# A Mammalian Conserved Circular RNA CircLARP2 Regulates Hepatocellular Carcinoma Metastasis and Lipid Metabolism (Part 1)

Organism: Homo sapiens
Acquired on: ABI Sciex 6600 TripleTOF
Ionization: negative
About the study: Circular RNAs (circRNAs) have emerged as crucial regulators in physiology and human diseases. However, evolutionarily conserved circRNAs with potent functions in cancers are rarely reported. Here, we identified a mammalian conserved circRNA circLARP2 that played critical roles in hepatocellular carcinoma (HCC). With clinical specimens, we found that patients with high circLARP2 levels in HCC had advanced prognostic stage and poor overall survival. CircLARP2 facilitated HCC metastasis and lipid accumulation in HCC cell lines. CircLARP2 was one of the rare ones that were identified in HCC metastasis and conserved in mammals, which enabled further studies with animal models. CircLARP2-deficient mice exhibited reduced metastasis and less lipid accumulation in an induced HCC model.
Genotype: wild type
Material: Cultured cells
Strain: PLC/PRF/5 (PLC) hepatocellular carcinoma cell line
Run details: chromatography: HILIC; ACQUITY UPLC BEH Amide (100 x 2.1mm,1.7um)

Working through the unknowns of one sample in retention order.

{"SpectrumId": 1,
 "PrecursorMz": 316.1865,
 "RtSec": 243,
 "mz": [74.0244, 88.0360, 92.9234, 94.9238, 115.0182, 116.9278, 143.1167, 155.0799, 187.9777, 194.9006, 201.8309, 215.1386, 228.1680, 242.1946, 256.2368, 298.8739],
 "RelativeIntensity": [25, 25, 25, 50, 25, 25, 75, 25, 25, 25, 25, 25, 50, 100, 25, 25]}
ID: Ion formula probably C14H26N3O5-. This scan alone may not settle the call. Much of the strong signal is not assigned to this ion. The spectrum may be mixed.

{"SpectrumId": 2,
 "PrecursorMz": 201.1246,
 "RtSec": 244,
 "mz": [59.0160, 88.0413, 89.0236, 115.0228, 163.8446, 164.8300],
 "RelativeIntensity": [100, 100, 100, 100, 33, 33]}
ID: Likely formula C9H18N2O3 ([M-H]-, ion C9H17N2O3-). Much of the strong signal is not assigned to this ion. The spectrum may be mixed.

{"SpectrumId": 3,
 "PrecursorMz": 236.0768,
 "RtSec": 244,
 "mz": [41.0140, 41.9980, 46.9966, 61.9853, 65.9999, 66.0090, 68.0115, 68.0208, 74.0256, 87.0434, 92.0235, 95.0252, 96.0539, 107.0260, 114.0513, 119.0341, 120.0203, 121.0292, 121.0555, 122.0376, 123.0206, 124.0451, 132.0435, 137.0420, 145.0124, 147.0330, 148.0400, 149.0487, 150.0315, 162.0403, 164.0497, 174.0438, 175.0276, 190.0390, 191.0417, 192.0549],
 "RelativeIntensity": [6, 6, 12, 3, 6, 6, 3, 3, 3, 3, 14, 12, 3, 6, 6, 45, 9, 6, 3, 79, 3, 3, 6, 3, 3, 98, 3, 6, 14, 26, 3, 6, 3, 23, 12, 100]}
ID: Composition C9H10N5O3-; not identified further.
Assigned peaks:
41.9980 CNO-
95.0252 C4H3N2O-
107.0260 C5H3N2O-
150.0315 C6H4N3O2- (C3H6N2O lost)

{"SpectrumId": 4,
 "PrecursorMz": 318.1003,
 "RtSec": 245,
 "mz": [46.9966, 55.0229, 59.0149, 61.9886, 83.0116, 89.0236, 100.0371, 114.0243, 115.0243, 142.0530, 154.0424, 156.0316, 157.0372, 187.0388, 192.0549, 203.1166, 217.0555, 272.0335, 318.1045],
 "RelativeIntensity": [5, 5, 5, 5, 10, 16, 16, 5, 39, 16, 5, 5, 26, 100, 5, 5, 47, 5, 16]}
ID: Small ions: 89.0236 C3H5O3-, 59.0149 C2H3O2-. Possible markers: 89.0236 (lactate). No formula scored well. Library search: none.

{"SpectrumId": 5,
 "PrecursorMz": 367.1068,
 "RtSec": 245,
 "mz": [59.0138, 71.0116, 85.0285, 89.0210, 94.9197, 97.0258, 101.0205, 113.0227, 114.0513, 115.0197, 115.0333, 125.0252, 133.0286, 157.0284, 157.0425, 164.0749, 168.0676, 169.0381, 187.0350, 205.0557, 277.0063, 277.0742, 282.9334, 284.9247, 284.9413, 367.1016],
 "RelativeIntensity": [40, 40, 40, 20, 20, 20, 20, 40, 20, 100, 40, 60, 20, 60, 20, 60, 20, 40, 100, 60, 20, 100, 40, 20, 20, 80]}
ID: Small ions: 125.0252 C6H5O3-, 59.0138 C2H3O2-. No formula scored well. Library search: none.

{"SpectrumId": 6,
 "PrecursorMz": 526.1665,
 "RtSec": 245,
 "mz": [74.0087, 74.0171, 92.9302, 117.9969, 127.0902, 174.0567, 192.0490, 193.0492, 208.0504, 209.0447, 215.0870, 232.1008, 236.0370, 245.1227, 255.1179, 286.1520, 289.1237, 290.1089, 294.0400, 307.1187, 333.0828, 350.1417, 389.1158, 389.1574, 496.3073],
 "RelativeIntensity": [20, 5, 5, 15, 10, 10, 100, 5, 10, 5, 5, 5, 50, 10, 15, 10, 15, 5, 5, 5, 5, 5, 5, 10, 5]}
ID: Likely formula C26H29N3O7S ([M-H]-, ion C26H28N3O7S-). This scan alone may not settle the call.
Assigned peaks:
117.9969 C3H4NO2S-
174.0567 C10H8NO2-
192.0490 C10H10NOS-
209.0447 C10H9O5-
232.1008 C10H18NO3S-
245.1227 C12H21O3S-
307.1187 C16H19O6-
Structure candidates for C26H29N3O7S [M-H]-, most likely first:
CC1(C)SC(C(NC(=O)Cc2ccccc2)C(=O)O)N(C(=O)CNC(=O)Cc2ccccc2)C1C(=O)O (0.19)
other (0.81)

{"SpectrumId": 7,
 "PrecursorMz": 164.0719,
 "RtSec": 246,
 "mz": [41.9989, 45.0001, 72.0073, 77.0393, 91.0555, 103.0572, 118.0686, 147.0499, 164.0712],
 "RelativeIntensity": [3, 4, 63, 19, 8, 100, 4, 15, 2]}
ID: Composition C9H10NO2-; not identified further. This scan alone may not settle the call. Much of the strong signal is not assigned to this ion.

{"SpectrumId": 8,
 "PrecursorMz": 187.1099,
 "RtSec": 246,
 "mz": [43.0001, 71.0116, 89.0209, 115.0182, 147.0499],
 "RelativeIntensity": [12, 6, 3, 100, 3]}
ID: Ion formula probably C8H15N2O3-. Much of the strong signal is not assigned to this ion. The spectrum may be mixed.

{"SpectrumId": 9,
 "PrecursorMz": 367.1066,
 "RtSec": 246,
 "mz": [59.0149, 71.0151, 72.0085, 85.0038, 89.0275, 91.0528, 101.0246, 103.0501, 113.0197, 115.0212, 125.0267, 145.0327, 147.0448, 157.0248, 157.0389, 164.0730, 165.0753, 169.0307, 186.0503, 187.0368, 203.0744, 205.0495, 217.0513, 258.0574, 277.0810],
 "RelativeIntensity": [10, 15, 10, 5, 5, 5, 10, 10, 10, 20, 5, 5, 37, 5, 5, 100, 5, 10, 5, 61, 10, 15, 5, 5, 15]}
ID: Small ions: 103.0501 C3H7N2O2-, 101.0246 C4H5O3-, 72.0085 C2H2NO2-, 59.0149 C2H3O2-. No formula scored well. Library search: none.

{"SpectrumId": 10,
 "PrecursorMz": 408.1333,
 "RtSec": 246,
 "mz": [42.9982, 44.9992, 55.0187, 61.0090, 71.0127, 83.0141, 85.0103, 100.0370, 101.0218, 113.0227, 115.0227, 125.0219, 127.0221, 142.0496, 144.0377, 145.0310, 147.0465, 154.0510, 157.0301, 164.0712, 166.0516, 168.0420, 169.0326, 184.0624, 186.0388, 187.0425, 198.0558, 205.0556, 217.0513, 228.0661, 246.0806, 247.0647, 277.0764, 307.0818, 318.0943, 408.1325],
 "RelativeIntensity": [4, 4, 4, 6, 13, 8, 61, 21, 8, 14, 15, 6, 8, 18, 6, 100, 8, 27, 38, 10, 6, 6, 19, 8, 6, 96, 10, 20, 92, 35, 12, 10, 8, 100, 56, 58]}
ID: Mass differences fit C6H10O5 to 246.0806, C8H13NO5 to 205.0556. Small ions: 83.0141 C4H3O2-, 71.0127 C3H3O2-. No formula scored well. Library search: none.

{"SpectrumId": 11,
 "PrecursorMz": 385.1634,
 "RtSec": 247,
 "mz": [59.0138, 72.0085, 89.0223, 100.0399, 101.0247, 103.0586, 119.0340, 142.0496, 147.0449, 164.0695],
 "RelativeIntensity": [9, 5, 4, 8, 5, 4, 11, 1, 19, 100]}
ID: Ion formula probably C17H25N2O8-.
Assigned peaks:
59.0138 C2H3O2-
72.0085 C2H2NO2-
100.0399 C4H6NO2-
101.0247 C4H5O3-
119.0340 C4H7O4-
147.0449 C9H7O2-

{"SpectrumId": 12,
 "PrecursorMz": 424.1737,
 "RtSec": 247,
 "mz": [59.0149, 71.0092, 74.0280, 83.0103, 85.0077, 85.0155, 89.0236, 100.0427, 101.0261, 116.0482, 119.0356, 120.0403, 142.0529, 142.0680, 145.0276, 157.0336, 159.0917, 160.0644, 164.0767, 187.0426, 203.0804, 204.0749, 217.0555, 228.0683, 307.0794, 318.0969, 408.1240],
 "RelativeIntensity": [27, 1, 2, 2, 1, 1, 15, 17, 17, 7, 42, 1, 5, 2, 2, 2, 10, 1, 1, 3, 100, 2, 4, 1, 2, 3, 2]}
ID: Ion formula probably C19H26N3O8-.
Assigned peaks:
59.0149 C2H3O2-
89.0236 C3H5O3-
119.0356 C4H7O4-
159.0917 C10H11N2-

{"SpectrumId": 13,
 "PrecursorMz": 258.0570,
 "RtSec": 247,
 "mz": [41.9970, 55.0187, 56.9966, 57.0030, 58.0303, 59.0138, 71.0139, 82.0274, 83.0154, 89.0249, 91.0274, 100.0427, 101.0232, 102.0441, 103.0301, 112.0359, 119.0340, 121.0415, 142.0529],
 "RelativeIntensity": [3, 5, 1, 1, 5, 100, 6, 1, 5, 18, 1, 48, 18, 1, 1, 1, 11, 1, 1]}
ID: Ion formula probably C8H15ClNO6-. What was isolated is the M+2 isotope of that ion.

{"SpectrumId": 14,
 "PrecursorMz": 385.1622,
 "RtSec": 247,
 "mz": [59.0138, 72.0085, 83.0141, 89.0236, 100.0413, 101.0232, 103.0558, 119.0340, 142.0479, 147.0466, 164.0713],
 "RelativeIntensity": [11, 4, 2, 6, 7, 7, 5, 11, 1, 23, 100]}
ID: Ion formula probably C17H25N2O8-.
Assigned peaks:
59.0138 C2H3O2-
72.0085 C2H2NO2-
89.0236 C3H5O3-
100.0413 C4H6NO2-
101.0232 C4H5O3-
103.0558 C8H7-
119.0340 C4H7O4-
164.0713 C9H10NO2-

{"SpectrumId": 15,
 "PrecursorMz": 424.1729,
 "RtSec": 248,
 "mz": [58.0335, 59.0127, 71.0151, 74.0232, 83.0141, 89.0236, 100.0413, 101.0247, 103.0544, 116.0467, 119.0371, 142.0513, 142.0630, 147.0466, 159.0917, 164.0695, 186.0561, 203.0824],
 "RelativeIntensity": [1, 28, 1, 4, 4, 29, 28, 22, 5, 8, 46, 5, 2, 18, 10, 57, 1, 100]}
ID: Ion formula probably C19H26N3O8-.
Assigned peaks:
83.0141 C4H3O2-
89.0236 C3H5O3-
100.0413 C4H6NO2-
101.0247 C4H5O3-
103.0544 C8H7-
116.0467 C3H6N3O2-
119.0371 C7H5NO-•
142.0513 C6H8NO3-
159.0917 C10H11N2-
203.0824 C11H11N2O2-
